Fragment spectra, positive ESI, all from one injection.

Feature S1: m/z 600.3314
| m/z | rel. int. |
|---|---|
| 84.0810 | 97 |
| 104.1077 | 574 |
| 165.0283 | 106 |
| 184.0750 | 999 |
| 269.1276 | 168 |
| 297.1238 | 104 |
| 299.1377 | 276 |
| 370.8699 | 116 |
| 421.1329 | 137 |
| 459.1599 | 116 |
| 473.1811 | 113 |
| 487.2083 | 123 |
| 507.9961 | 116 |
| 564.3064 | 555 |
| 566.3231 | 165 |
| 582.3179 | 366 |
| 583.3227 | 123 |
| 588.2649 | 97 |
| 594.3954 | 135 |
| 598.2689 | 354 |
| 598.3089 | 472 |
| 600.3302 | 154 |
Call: Best ion formula, uncertain: C30H51NO9P+. It comes off at 320 s.

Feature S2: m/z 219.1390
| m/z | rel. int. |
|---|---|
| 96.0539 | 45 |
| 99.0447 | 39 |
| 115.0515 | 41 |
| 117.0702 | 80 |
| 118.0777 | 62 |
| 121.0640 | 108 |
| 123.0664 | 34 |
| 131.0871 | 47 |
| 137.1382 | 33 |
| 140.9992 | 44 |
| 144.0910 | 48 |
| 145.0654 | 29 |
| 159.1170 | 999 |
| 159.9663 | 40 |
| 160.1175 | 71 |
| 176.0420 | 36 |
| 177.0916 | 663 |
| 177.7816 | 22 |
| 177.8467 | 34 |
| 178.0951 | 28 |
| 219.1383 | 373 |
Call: Neutral losses: C3H6 to 177.0916, C2H4O2 to 159.1170. Candidate ion formulas, none certain: C14H19O2+, score 0.51. Under C14H19O2+: fragments: 177.0916 C11H13O2+, 159.1170 C12H15+, 121.0640 C8H9O+, 117.0702 C9H9+. It comes off at 320 s.

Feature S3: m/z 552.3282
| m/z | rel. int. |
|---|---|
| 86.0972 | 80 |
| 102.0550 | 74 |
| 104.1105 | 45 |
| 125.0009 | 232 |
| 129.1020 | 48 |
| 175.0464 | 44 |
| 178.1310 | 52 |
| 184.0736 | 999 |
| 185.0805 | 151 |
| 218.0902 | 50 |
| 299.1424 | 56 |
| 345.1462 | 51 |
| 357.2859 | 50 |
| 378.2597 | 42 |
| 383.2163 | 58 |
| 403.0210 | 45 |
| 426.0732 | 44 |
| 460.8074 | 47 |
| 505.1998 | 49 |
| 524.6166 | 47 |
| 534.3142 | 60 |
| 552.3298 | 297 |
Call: Ion formula C26H51NO9P+; adduct and structure open. A better scan would help confirm this. (p = 0.93). It comes off at 321 s.
Annotated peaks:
552.3298 C26H51NO9P+ (precursor)
185.0805 C9H13O4+
184.0736 C5H15NO4P+
125.0009 C2H6O4P+
102.0550 C4H8NO2+
86.0972 C5H12N+

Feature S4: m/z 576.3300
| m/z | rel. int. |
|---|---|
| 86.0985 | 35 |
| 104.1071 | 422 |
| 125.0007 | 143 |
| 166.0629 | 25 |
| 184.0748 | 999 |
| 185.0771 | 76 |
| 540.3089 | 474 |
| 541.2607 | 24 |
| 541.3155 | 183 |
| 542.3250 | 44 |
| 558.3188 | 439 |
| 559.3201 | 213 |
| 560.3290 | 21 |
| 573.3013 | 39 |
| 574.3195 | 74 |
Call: Ion formula C28H51NO9P+; adduct and structure open. Likely class: Glycerophospholipids. (p = 0.97). It comes off at 323 s.
Annotated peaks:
558.3188 C28H49NO8P+ (loss of H2O)
541.3155 C28H48NO7P+•
540.3089 C28H47NO7P+ (loss of 2 H2O)
125.0007 C2H6O4P+
104.1071 C5H14NO+

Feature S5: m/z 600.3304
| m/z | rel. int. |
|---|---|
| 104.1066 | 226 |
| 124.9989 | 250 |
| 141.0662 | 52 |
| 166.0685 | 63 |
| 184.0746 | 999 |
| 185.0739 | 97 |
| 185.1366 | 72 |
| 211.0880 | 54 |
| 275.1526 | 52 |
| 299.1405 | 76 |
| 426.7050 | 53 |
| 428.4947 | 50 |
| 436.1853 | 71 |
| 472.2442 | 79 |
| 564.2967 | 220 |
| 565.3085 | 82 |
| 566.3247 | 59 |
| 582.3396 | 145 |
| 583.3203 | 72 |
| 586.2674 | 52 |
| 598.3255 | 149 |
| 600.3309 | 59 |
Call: Ion formula C30H51NO9P+; adduct and structure open. It comes off at 323 s.

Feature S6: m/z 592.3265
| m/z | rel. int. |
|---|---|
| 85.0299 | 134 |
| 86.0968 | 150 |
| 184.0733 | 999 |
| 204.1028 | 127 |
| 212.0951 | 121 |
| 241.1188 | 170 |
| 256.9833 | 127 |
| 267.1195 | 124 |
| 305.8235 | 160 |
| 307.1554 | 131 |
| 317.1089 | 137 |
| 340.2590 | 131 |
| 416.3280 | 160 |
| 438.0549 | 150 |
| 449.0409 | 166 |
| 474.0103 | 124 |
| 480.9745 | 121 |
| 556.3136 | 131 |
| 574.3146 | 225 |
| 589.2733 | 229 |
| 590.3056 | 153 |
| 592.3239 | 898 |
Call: Best ion formula, uncertain: C28H51NO10P+. It comes off at 323 s.

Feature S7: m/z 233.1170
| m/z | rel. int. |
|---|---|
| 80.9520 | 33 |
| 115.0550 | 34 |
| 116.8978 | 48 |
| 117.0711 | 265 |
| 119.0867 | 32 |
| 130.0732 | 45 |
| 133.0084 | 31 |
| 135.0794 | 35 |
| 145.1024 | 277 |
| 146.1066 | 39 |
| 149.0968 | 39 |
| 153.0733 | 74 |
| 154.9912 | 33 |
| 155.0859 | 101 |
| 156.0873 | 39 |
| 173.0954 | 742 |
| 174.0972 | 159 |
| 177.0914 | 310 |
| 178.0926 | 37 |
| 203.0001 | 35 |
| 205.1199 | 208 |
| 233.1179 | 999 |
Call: Ion formula C14H17O3+; adduct and structure open. A better scan would help confirm this. (p = 0.98). It comes off at 324 s.
Annotated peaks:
233.1179 C14H17O3+ (precursor)
177.0914 C11H13O2+ (loss of C3H4O)
173.0954 C12H13O+ (loss of C2H4O2)
155.0859 C12H11+ (loss of C2H6O3)
149.0968 C10H13O+ (loss of C4H4O2)
115.0550 C9H7+ (loss of C5H10O3)

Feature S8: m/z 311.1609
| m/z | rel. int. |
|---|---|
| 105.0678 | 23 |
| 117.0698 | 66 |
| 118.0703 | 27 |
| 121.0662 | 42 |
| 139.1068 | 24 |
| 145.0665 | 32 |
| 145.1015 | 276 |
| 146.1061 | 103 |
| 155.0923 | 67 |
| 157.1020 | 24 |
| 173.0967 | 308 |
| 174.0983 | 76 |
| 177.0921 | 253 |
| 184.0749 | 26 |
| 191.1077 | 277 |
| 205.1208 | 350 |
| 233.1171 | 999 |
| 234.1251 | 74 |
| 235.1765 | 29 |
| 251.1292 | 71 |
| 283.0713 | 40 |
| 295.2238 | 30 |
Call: By mass alone: 155.0923 C6H11N4O+, 145.1015 C11H13+, 117.0698 C9H9+. It comes off at 324 s.

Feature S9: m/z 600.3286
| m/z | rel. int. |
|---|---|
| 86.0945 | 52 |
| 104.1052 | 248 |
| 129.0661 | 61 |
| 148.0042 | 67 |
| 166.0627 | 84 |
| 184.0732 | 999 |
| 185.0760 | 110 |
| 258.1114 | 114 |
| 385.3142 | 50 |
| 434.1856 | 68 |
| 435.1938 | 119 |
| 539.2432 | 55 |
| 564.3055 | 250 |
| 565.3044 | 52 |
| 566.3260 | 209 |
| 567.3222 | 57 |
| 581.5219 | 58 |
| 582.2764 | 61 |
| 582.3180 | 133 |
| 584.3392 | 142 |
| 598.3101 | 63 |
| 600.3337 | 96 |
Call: Tentatively the lipid LPC 22:6;O2 (C30H50NO9P, [M+H]+). A better scan would help confirm this. (p = 0.69). It comes off at 324 s.
Annotated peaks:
600.3337 C30H51NO9P+ (precursor)
582.3180 C30H49NO8P+ (loss of H2O)
258.1114 C8H21NO6P+
184.0732 C5H15NO4P+
166.0627 C5H13NO3P+

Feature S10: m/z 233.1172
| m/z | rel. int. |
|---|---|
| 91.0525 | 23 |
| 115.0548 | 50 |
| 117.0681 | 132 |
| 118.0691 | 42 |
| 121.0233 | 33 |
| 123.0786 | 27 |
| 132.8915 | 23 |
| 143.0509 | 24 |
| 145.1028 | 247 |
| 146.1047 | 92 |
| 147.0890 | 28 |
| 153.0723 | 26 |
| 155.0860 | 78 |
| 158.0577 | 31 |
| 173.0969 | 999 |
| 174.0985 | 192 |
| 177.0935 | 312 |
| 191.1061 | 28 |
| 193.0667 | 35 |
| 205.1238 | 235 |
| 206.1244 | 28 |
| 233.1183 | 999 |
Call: Ion formula C14H17O3+; adduct and structure open. A better scan would help confirm this. It comes off at 325 s.

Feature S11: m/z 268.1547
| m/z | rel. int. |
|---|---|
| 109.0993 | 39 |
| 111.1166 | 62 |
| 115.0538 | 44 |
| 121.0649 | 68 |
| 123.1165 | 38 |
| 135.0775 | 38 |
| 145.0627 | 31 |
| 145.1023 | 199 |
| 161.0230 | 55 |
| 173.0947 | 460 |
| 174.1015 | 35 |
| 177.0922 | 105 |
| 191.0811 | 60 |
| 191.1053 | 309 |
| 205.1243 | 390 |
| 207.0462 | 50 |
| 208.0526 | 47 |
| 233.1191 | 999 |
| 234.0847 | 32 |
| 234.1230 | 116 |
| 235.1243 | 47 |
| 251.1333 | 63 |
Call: Ion formula C14H22NO4+; adduct and structure open. A better scan would help confirm this. It comes off at 325 s.

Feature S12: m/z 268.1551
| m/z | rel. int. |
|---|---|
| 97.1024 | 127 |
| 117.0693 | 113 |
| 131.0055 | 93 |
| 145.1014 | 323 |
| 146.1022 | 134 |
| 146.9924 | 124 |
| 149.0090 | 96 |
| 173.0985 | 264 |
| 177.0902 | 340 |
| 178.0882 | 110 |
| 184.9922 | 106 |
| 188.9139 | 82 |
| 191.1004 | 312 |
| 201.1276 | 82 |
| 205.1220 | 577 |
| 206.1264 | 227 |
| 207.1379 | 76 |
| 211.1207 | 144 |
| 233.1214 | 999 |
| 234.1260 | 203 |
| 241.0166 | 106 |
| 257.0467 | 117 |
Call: Ion formula C14H22NO4+; adduct and structure open. A better scan would help confirm this. It comes off at 326 s.

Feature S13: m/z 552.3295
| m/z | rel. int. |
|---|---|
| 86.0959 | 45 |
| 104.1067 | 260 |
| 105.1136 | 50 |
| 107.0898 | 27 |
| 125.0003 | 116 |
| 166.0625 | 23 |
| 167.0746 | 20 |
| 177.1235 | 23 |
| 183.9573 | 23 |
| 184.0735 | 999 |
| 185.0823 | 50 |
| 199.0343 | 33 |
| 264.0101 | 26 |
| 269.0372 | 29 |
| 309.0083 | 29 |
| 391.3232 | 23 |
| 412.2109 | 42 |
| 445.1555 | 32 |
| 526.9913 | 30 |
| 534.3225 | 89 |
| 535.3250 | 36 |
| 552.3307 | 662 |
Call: Tentatively the lipid LPC 18:2;O2 (C26H50NO9P, [M+H]+). (p = 0.72). It comes off at 326 s.
Annotated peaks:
552.3307 C26H51NO9P+ (precursor)
412.2109 C17H35NO8P+ (loss of C9H16O)
184.0735 C5H15NO4P+
125.0003 C2H6O4P+
104.1067 C5H14NO+
86.0959 C5H12N+

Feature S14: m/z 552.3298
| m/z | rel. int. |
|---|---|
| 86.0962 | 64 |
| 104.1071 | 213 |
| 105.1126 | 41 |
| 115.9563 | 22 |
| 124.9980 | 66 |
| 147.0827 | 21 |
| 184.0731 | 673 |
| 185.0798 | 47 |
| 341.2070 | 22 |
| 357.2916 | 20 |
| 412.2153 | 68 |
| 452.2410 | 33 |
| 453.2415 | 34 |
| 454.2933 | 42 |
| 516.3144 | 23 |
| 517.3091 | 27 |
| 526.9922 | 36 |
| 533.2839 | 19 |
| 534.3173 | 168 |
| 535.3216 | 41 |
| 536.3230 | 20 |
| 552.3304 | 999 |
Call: Tentatively the lipid LPC 18:2;O2 (C26H50NO9P, [M+H]+). (p = 0.71). It comes off at 327 s.
Annotated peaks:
552.3304 C26H51NO9P+ (precursor)
534.3173 C26H49NO8P+ (loss of H2O)
454.2933 C21H45NO7P+ (loss of C5H6O2)
453.2415 C24H38O6P+ (loss of C2H13NO3)
452.2410 C20H39NO8P+ (loss of C6H12O)
184.0731 C5H15NO4P+
104.1071 C5H14NO+
86.0962 C5H12N+

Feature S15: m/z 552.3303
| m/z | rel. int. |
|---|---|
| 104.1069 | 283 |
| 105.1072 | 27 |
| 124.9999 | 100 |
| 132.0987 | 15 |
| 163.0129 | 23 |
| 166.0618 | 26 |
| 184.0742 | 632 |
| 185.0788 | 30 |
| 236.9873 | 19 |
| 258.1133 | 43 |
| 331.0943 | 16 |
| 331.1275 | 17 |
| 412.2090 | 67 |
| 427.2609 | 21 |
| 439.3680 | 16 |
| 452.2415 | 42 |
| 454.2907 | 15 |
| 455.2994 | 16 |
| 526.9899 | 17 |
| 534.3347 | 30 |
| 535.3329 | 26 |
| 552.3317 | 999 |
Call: Tentatively the lipid LPC 18:2;O2 (C26H50NO9P, [M+H]+). (p = 0.69). It comes off at 328 s.
Annotated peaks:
552.3317 C26H51NO9P+ (precursor)
452.2415 C20H39NO8P+ (loss of C6H12O)
412.2090 C17H35NO8P+ (loss of C9H16O)
258.1133 C15H16NO3+
184.0742 C5H15NO4P+
124.9999 C2H6O4P+
104.1069 C5H14NO+

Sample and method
Source: Homo sapiens
Acquired on: maXis 4G
Preparation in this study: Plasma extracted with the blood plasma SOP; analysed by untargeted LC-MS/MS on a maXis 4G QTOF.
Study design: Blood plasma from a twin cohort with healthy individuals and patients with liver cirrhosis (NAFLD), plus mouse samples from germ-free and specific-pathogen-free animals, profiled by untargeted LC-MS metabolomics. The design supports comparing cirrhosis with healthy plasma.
Clinical group: healthy
Material: blood plasma
Study: Nobel twin study blood plasma
Repository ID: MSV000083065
